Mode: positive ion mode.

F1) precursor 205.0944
141.0215 <6>; 143.0579 <3>
145.0898 <6>; 146.0580 <14>
158.1106 <3>; 164.9728 <7>
170.0646 <6>; 181.0066 <5>
187.1031 <7>; 187.2101 <3>
188.0429 <9>; 188.0705 <100> C11H10NO2+ loss of NH3
188.1345 <3>; 189.0709 <26>
189.1078 <11>; 205.0970 <49> C11H13N2O2+ (precursor)
Annotation: Likely Tryptophan, NC(Cc1c[nH]c2ccccc12)C(=O)O (C11H12N2O2, [M+H]+). Class: Indoles and derivatives. RT = 0.9 min.
Chance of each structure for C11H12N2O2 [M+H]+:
  Tryptophan, NC(Cc1c[nH]c2ccccc12)C(=O)O: 74%
  something else: 26%

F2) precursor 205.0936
118.0596 <7>; 144.0783 <3>
146.0291 <5>; 146.0592 <19> C9H8NO+ loss of C2H5NO
147.0550 <8> C8H7N2O+ loss of C3H6O; 151.0053 <10>
169.0795 <6>; 170.0605 <9> C11H8NO+ loss of H2O + NH3
176.0653 <6>; 187.0941 <8>
188.0696 <100> C11H10NO2+ loss of NH3; 189.0778 <13>
205.0961 <33> C11H13N2O2+ (precursor)
Annotation: Tentatively Tryptophan, NC(Cc1c[nH]c2ccccc12)C(=O)O (C11H12N2O2, [M+H]+). Class: Indoles and derivatives. RT = 0.9 min.
Chance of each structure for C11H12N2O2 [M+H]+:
  Tryptophan, NC(Cc1c[nH]c2ccccc12)C(=O)O: 60%
  something else: 40%

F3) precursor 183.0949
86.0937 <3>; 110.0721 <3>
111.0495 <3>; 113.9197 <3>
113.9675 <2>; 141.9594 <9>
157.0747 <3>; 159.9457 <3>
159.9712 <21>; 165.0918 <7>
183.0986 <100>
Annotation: Reads as inorganic or metal-containing ion. RT = 1.4 min

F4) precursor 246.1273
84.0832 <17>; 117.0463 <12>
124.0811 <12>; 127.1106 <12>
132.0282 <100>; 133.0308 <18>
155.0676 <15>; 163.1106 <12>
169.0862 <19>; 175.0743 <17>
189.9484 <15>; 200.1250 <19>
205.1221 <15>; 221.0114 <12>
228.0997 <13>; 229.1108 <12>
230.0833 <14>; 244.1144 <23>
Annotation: Precursor loses CH2O2 to 200.1250, C3H9NO2 to 155.0676. RT = 2.1 min

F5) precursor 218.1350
119.0853 <6> C9H11+ loss of CH9NO4; 121.0965 <8>
125.0680 <4>; 158.0812 <7> C7H12NO3+ loss of C3H8O
159.0948 <5>; 171.0856 <10>
171.1306 <5>; 180.1360 <5>
181.0809 <5>; 183.1004 <100> C10H15O3+ loss of H2O + NH3
191.0523 <4>; 199.0009 <5>
199.0309 <5>; 199.0997 <6>
201.0736 <4>; 201.1101 <25>
202.1182 <4>; 218.1367 <8> C10H20NO4+ (precursor)
Annotation: C10H20NO4+; most likely C10H16O4 as [M+NH4]+. No structure assigned. A better scan would help confirm this. RT = 2.2 min.
Chance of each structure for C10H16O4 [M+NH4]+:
  6,9-dioxo-decanoic acid, CC(=O)CCC(=O)CCCCC(=O)O: 5%
  2-[1-(carboxymethyl)cyclohexyl]acetic acid, O=C(O)CC1(CC(=O)O)CCCCC1: 3%
  CC12CCC3(C)C(C)(OOC3(C)O1)O2: 3%
  something else: 89%

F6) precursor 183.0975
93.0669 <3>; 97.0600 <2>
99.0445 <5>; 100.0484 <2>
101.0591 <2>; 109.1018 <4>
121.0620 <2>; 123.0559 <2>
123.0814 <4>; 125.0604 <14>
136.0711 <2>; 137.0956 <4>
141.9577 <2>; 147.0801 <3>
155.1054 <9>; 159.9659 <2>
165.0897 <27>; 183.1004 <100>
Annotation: Precursor loses H2O to 165.0897, CO to 155.1054. Fragments with one fitting formula: 109.1018 C8H13+. Formula candidates: C8H16NaO3+, score 0.28. RT = 2.2 min

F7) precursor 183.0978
91.0508 <4>; 94.0747 <6>
95.0878 <13>; 97.0631 <6>
101.0482 <4>; 107.9278 <5>
109.0662 <3> C7H9O+ loss of C3H6O2; 123.0792 <4> C8H11O+ loss of C2H4O2
125.0587 <17> C7H9O2+ loss of C3H6O; 127.0743 <6> C7H11O2+ loss of C3H4O
137.0937 <9>; 138.1008 <4>
141.9575 <7>; 155.1053 <8>
159.9682 <5>; 165.0900 <52> C10H13O2+ loss of H2O
166.0932 <7>; 183.1015 <100> C10H15O3+ (precursor)
Annotation: Tentative composition C10H15O3+. RT = 2.2 min

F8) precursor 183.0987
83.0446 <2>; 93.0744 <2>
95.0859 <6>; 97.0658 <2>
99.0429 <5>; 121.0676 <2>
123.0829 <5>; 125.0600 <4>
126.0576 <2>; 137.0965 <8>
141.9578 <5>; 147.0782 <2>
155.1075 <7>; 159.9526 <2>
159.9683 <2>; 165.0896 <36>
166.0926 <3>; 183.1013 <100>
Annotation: Tentative composition C10H15O3+. RT = 2.2 min

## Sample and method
Sample origin: Mus musculus
Instrument: maXis
Preparation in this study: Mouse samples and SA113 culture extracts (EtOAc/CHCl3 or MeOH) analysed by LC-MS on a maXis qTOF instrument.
Group: G2
Title: Staphylococcus aureus SA113 - Mice atopic dermatitis experiments
